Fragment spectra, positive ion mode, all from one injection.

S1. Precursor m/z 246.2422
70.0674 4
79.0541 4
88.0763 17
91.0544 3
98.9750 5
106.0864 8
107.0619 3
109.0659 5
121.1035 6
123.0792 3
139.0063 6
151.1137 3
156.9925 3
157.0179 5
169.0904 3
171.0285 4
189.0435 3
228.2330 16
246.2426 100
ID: Composition C14H32NO2+; not identified further. A better scan would help confirm this. RT = 274 s

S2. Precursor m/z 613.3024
123.0422 30
137.0556 16
179.0679 14
181.0829 34
195.1011 15
197.0803 18
209.0794 15
223.0940 22
237.1078 14
251.1203 12
253.1032 15
267.1140 19
296.1271 22
297.1293 15
299.1406 95
300.1459 24
301.1576 14
313.1540 100 C18H21N2O3+
314.1568 25
315.1704 17 C18H23N2O3+
329.1640 12 C22H21N2O+
341.1553 13
367.1795 14 C25H23N2O+
401.3047 12
462.2050 16
596.2773 56 C35H38N3O6+ (loss of NH3)
597.2762 20
613.3035 20 C35H41N4O6+ (precursor)
ID: Ion formula probably C35H41N4O6+. RT = 307 s.
Ranked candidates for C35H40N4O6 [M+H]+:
  C=CC1=C(C)C(=Cc2[nH]c(Cc3[nH]c(C=C4NC(=O)C(C)=C4C=C)c(C)c3CCC(=O)OC)c(CCC(=O)OC)c2C)NC1=O, p=0.16
  not listed, p=0.84

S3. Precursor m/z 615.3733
113.0987 5
121.1036 5
123.0411 8
129.0920 11 C7H13O2+
137.0580 7
141.0156 6
161.1330 4 C12H17+
181.0834 11
209.0782 7
215.1778 6
227.1785 5 C17H23+
241.1942 4 C18H25+
253.1935 10
255.2128 7
269.1333 4
283.1110 5 C21H15O+
295.1491 4
297.1267 4
309.1344 4 C16H21O6+
349.2861 8
350.2953 7
367.3008 13
368.3016 5
385.3113 100 C26H41O2+
386.3133 22
403.3187 19
414.3047 8
613.3312 5
ID: Ion formula probably C32H55O11+. The call may need more than this one scan. RT = 285 s

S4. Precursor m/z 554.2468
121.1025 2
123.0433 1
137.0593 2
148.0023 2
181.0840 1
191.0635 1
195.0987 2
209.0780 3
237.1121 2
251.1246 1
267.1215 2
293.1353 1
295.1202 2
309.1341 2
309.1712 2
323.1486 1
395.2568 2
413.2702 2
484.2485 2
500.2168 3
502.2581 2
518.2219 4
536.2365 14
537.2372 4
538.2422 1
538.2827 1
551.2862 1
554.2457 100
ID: Mass differences fit H2O to 536.2365. No confident formula. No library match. RT = 268 s

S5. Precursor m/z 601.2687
123.0415 8
137.0575 4
181.0848 4
193.0837 3
195.0996 5
197.0786 5
209.0789 6
223.0939 3
237.1091 3
243.1147 6
255.1197 5
267.1180 3
271.1448 6 C16H19N2O2+
283.1119 3
285.1240 14 C16H17N2O3+
286.1269 3
295.1524 3
299.1387 100 C17H19N2O3+
300.1427 22
301.1490 7
303.1329 7 C16H19N2O4+
313.1570 13 C21H19N3+•
477.2184 3
478.2289 5
479.2398 3
582.2626 8
583.2576 4
599.2881 8
ID: Ion formula probably C33H37N4O7+. A better scan would help confirm this. RT = 308 s

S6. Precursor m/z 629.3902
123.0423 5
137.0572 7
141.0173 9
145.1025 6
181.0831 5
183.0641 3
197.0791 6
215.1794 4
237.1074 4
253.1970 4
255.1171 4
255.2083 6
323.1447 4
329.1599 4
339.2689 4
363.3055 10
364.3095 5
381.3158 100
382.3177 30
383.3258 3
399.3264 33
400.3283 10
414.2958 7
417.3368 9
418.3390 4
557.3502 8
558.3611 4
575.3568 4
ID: Composition C33H57O11+; not identified further. A better scan would help confirm this. Much of the strong signal is not assigned to this ion. RT = 298 s

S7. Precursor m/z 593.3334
124.0755 6 C7H10NO+
164.0707 1
180.1020 100 C10H14NO2+
181.1056 11
303.1703 53 C17H23N2O3+
304.1740 10
305.1776 1
343.1658 12 C19H23N2O4+
344.1718 9
345.1765 2
468.2483 8 C26H34N3O5+
469.2510 2
ID: Tentatively Urobilinogen, CCC1=C(C)C(Cc2[nH]c(Cc3[nH]c(CC4NC(=O)C(C)=C4CC)c(C)c3CCC(=O)O)c(CCC(=O)O)c2C)NC1=O (C33H44N4O6, [M+H]+). Likely class: Tetrapyrroles and derivatives. RT = 320 s.
Ranked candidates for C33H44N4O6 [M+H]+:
  Urobilinogen, CCC1=C(C)C(Cc2[nH]c(Cc3[nH]c(CC4NC(=O)C(C)=C4CC)c(C)c3CCC(=O)O)c(CCC(=O)O)c2C)NC1=O, p=0.65
  CCC1=C(C)C(Cc2[nH]c(Cc3[nH]c(CC4NC(=O)C(CC)=C4C)c(C)c3CCC(=O)O)c(CCC(=O)O)c2C)NC1=O, p=0.06
  not listed, p=0.29

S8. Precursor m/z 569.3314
123.0414 22
137.0580 7
139.0078 11
139.0735 8
141.0179 11 C6H5O4+
149.1341 10
161.1324 8 C12H17+
175.1483 7 C13H19+
181.0834 10
181.1244 8
195.1006 7
197.0794 10
209.0789 14
215.1824 8
221.1535 7 C14H21O2+
223.0937 7
229.1947 7 C17H25+
237.1097 12
239.1261 8
267.1221 13
275.1999 10 C18H27O2+
295.1507 7
309.1314 8
311.1445 8
323.1483 9 C17H23O6+
339.2686 11 C24H35O+
357.2785 100 C24H37O2+
358.2813 24
ID: [M+H]+ of C30H48O10; probably CC(CCC(=O)O)C1CCC2C3C(O)CC4CC(OC5OC(C(=O)O)C(O)C(O)C5O)CCC4(C)C3CCC12C or a near isomer. Likely class: Steroids and steroid derivatives. RT = 314 s.
Ranked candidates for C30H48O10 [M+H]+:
  deoxycholic acid 3-glucuronide, CC(CCC(=O)O)C1CCC2C3CCC4CC(OC5OC(C(=O)O)C(O)C(O)C5O)CCC4(C)C3CC(O)C12C, p=0.05
  CC(CCC(=O)O)C1CCC2C3C(O)CC4CC(OC5OC(C(=O)O)C(O)C(O)C5O)CCC4(C)C3CCC12C, p=0.05
  not listed, p=0.90

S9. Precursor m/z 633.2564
123.0428 7
123.0805 5
137.0569 5
181.0836 4
195.0997 4
197.0775 6
205.0997 4
209.0765 4
225.1113 4
237.1095 4
255.1165 9
269.1328 5 C21H17+
271.1114 4 C20H15O+
281.1305 4
286.1321 4
299.1393 100 C17H19N2O3+
300.1429 19
301.1197 7
326.1229 4
327.1347 10 C18H19N2O4+
329.1534 3
411.1565 4
427.1506 14 C22H23N2O7+
429.1660 10 C22H25N2O7+
430.1693 4
456.3088 4
631.3362 4
633.2547 41 C33H37N4O9+ (precursor)
ID: Ion formula probably C33H37N4O9+. RT = 314 s

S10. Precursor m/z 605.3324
123.0426 9
137.0580 5
137.0964 5 C9H13O+
180.0997 5
181.0845 4
195.1016 4
197.0795 8
209.0781 6
223.0948 4
237.1097 5
239.0912 4
251.1271 5 C14H19O4+
255.1217 7
267.1192 5
269.1342 5
271.1156 4
283.1116 4 C21H15O+
327.1437 3
329.1574 5
341.1599 3
357.1818 100 C20H25N2O4+
358.1855 32
359.1869 4
413.2208 4
480.2475 6
481.2568 4
603.2935 7
605.3332 23 C34H45N4O6+ (precursor)
ID: C34H45N4O6+; most likely C34H44N4O6 as [M+H]+. No structure assigned. A better scan would help confirm this. RT = 270 s

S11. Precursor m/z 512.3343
86.0960 5 C5H12N+
104.1071 27 C5H14NO+
123.0408 5
123.0801 4
124.9992 4
137.0570 3
161.0951 2
175.0286 2
179.0668 4
184.0736 100 C5H15NO4P+
185.0785 7
197.0808 3
209.0793 5
221.1138 2
223.0937 2
237.1098 5
265.1425 2
267.1223 3
271.1155 3
283.1218 2
295.1523 3
297.1292 2
309.1345 2
311.2585 3
325.1629 2
337.2345 4
494.3242 6 C24H49NO7P+ (loss of H2O)
512.3344 21 C24H51NO8P+ (precursor)
ID: A weak lead: LPC 16:0;O, C24H50NO8P, [M+H]+. RT = 306 s

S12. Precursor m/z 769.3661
123.0427 15
180.1020 83 C10H14NO2+
181.1046 13
197.0832 8
209.0784 10
223.0931 10
251.1244 10 C9H19N2O6+
267.1193 10
303.1705 73 C17H23N2O3+
304.1696 12 C21H22NO+
329.1539 8 C23H21O2+
338.1230 12 C16H20NO7+
354.1197 12 C16H20NO8+
356.1343 100 C16H22NO8+
357.1392 15
358.1479 11
367.1727 9 C14H27N2O9+
369.1887 9
381.1936 14
414.3004 9 C26H40NO3+
461.1906 11 C23H29N2O8+
479.2027 94 C23H31N2O9+
480.2100 27 C23H32N2O9+•
519.1937 19 C20H31N4O12+
520.2105 17 C30H32O8+•
521.2046 12
644.2825 47 C32H42N3O11+
645.2790 15
ID: C39H53N4O12+; most likely C39H52N4O12 as [M+H]+. No structure assigned. Likely class: Tetrapyrroles and derivatives. RT = 284 s

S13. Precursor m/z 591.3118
97.0657 10 C6H9O+
123.0428 41
125.0591 8 C7H9O2+
137.0577 29
139.0071 14
139.0733 9 C6H12NaO2+
181.0859 11
183.0623 12 C7H12NaO4+
193.0833 8 C9H14NaO3+
195.0985 9
197.0478 9
197.0795 35
199.0202 45
209.0769 12
217.0329 19 C6H10NaO7+
237.1100 16
253.1379 8
255.1178 12
269.1353 10 C12H22NaO5+
271.1161 9 C11H20NaO6+
311.1504 9
327.1395 8
343.1653 27
351.1814 8 C19H27O6+
415.2816 100 C24H40NaO4+
416.2854 25
433.2945 8 C26H41O5+
591.3149 76 C30H48NaO10+ (precursor)
ID: Tentatively CC(CCC(=O)O)C1CCC2C3C(O)CC4CC(OC5OC(C(=O)O)C(O)C(O)C5O)CCC4(C)C3CCC12C or a related isomer (C30H48O10, [M+Na]+). Another ion of the same compound would help confirm this. RT = 313 s

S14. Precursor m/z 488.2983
123.0415 1
123.0805 1
158.0814 1 C7H12NO3+
199.1499 1
209.0787 1
209.1308 1
213.1627 1
225.1637 1 C17H21+
227.1440 1 C16H19O+
319.2422 1 C24H31+
337.2537 4 C24H33O+
338.2576 1
339.2626 1
395.2562 1 C24H36NaO3+ (loss of C2H7NO3)
412.2856 5 C26H38NO3+ (loss of H5NaO3)
413.2682 10 C26H37O4+ (loss of H6NNaO2)
414.2739 3
430.2962 1 C26H40NO4+ (loss of H3NaO2)
431.2787 1 C26H39O5+ (loss of H4NNaO)
452.2741 1
456.2469 1
468.2404 1
470.2890 8 C26H41NNaO5+ (loss of H2O)
471.2901 3
474.2603 1
486.2547 2
488.2983 100 C26H43NNaO6+ (precursor)
ID: Tentatively glycocholic acid, CC(CCC(=O)NCC(=O)O)C1CCC2C3C(O)CC4CC(O)CCC4(C)C3CC(O)C12C (C26H43NO6, [M+Na]+). Likely class: Steroids and steroid derivatives. RT = 287 s.
Ranked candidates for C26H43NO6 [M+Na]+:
  glycocholic acid, CC(CCC(=O)NCC(=O)O)C1CCC2C3C(O)CC4CC(O)CCC4(C)C3CC(O)C12C, p=0.62
  CC(CCC(=O)NCC(=O)O)C1CCC2C3(O)CCC4CC(O)CCC4(C)C3CC(O)C12C, p=0.04
  not listed, p=0.34

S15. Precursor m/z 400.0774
92.0496 57 C6H6N+
93.0537 4
122.0598 48 C7H8NO+
123.0638 5
137.0476 6
138.0550 51 C7H8NO2+ (*c1nccc(OC)c1OC)
139.0580 4
140.0697 7 C7H10NO2+ (*c1nccc(OC)c1OC)
152.0705 100 C8H10NO2+ (*Cc1nccc(OC)c1OC)
153.0757 11
168.0656 66
169.0684 5
170.0807 10
185.0514 48
198.0595 8
216.0325 7 C8H10NO4S+ (*S(=O)(=O)Cc1nccc(OC)c1OC)
231.0022 4
274.0801 11 C14H13FN3S+
292.0898 3
303.0819 28
304.0889 19 C15H12F2N3O2+ (loss of CH4O3S)
305.0935 4
306.0679 4
320.0833 5 C15H12F2N3O3+ (loss of CH4O2S)
321.0926 15 C15H13F2N3O3+•
336.1162 36 C16H16F2N3O3+ (loss of O2S)
337.1193 7
400.0766 32 C16H16F2N3O5S+ (precursor)
ID: Likely COc1ccnc(CS(=O)(=O)c2nc3ccc(OC(F)F)cc3[nH]2)c1OC (C16H15F2N3O5S, [M+H]+). Likely class: Benzimidazoles. RT = 251 s.
Ranked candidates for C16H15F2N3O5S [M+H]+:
  COc1ccnc(CS(=O)(=O)c2nc3ccc(OC(F)F)cc3[nH]2)c1OC, p=0.80
  not listed, p=0.20

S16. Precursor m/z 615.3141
123.0423 16
137.0585 7
139.0763 6 C8H11O2+
141.0183 7 C6H5O4+
146.0570 9
179.1064 8 C11H15O2+
181.0851 16
195.0994 7
197.0776 10
202.0837 40 C10H13NNaO2+
209.0792 15
237.1108 8
239.1271 8
311.1481 6
313.1534 100 C16H22N2NaO3+
314.1556 14
325.1540 51 C19H21N2O3+
326.1589 8
327.1404 10
329.1584 10 C15H22N4NaO3+
365.3213 9 C27H41+
367.1598 8 C14H24N4NaO6+
383.3311 32
384.3339 6
401.3424 9
490.2258 7
613.3066 9
615.3142 38 C33H44N4NaO6+ (precursor)
ID: Tentatively Urobilinogen, CCC1=C(C)C(Cc2[nH]c(Cc3[nH]c(CC4NC(=O)C(C)=C4CC)c(C)c3CCC(=O)O)c(CCC(=O)O)c2C)NC1=O (C33H44N4O6, [M+Na]+). Likely class: Tetrapyrroles and derivatives. Another ion of the same compound would help confirm this. RT = 321 s

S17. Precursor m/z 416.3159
85.0657 23 C5H9O+
93.0713 33
105.0701 35 C8H9+
107.0863 39 C8H11+
109.1019 42 C8H13+
119.0867 37
121.1008 48 C9H13+
133.1027 29
135.1157 45
147.1171 51 C11H15+
149.1330 46 C11H17+
159.1176 55 C12H15+
161.1316 43 C12H17+
175.1480 37 C13H19+
187.1480 39 C14H19+
189.1655 28
201.1635 31 C15H21+
213.1626 36
215.1792 40 C16H23+
216.1839 23
227.1824 40
229.1953 27 C17H25+
241.1963 29
323.2741 100 C24H35+ (loss of C2H7NO3)
324.2773 29
341.2829 74 C24H37O+ (loss of C2H5NO2)
342.2857 33
416.3134 24 C26H42NO3+ (precursor)
ID: [M+H-H2O]+ of C26H43NO4; probably Glycolithocholic acid, CC(CCC(=O)NCC(=O)O)C1CCC2C3CCC4CC(O)CCC4(C)C3CCC12C or a near isomer. Likely class: Steroids and steroid derivatives. RT = 309 s.
Ranked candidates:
  Glycolithocholic acid, CC(CCC(=O)NCC(=O)O)C1CCC2C3CCC4CC(O)CCC4(C)C3CCC12C as [M+H-H2O]+, p=0.30
  CC(CCC(=O)NCC(=O)O)C1CCC2C3CCC4CC=CCC4(C)C3CCC12C as [M+H]+ (in silico), p=0.03
  not listed, p=0.67

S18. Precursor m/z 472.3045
98.0216 1 C2H5NNaO2+
133.1020 1 C10H13+
135.1165 1 C10H15+
147.1157 1
149.1322 1 C11H17+
158.0810 2 C7H12NO3+
161.1336 1
175.1498 1
177.1259 1 C10H18NaO+
201.1630 3 C15H21+
215.1786 1 C16H23+
321.2578 1 C24H33+
339.2676 3 C24H35O+
340.2686 1
396.2870 1 C24H39NNaO2+ (loss of C2H4O3)
397.2738 2 C26H37O3+ (loss of H6NNaO2)
408.2616 1
414.3007 5 C26H40NO3+ (loss of H3NaO2)
415.2999 2
416.3048 1
426.2681 1
444.2814 1
452.2475 4
453.2513 1
454.2927 7 C26H41NNaO4+ (loss of H2O)
455.2950 2
470.2581 7
472.3036 100 C26H43NNaO5+ (precursor)
ID: [M+Na]+ of C26H43NO5; probably Glycoursodeoxycholic acid, CC(CCC(=O)NCC(=O)O)C1CCC2C3C(O)CC4CC(O)CCC4(C)C3CCC12C or a near isomer. Likely class: Steroids and steroid derivatives. RT = 318 s.
Ranked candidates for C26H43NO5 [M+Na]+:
  Glycohyodeoxycholic acid, CC(CCC(=O)NCC(=O)O)C1CCC2C3CC(O)C4CC(O)CCC4(C)C3CCC12C, p=0.09
  Glycoursodeoxycholic acid, CC(CCC(=O)NCC(=O)O)C1CCC2C3C(O)CC4CC(O)CCC4(C)C3CCC12C, p=0.04
  not listed, p=0.87

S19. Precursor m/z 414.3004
81.0698 34 C6H9+
93.0700 32 C7H9+
95.0866 44
105.0707 36 C8H9+
107.0847 61 C8H11+
119.0858 38 C9H11+
121.1020 37 C9H13+
133.1005 69 C10H13+
135.1170 63 C10H15+
145.1023 46
147.1171 82 C11H15+
149.1319 39 C11H17+
157.1006 44 C12H13+
158.0804 32 C7H12NO3+
159.1185 95
161.1311 74
163.1098 29
175.1474 52 C13H19+
177.1290 51
185.1324 30 C14H17+
187.1482 36 C14H19+
201.1629 60 C15H21+
211.1478 38 C16H19+
213.1643 56 C16H21+
215.1799 57 C16H23+
321.2568 66 C24H33+ (loss of C2H7NO3)
339.2664 100
414.3007 53 C26H40NO3+ (precursor)
ID: Composition C26H40NO3+; not identified further. RT = 283 s

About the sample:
Source: Homo sapiens
Mass spectrometer: maXis
Study design: Untargeted LC-MS/MS of human plasma extracted with methanol, a test dataset. Runs include blanks, standard mixes and two plasma samples (A and B) injected at 1x and 10x dilution.
Preparation in this study: Plasma extracted with methanol, resuspended in 50% methanol; RP-HPLC C18 column, LC-MS/MS on maXis.
Run details: extract: methanol, resuspended in 50% methanol; dose: 1x dilution; material: plasma; method: RP-HPLC C18, LC-MS/MS, maXis
Study: HE test - plasma - untargeted MS
Repository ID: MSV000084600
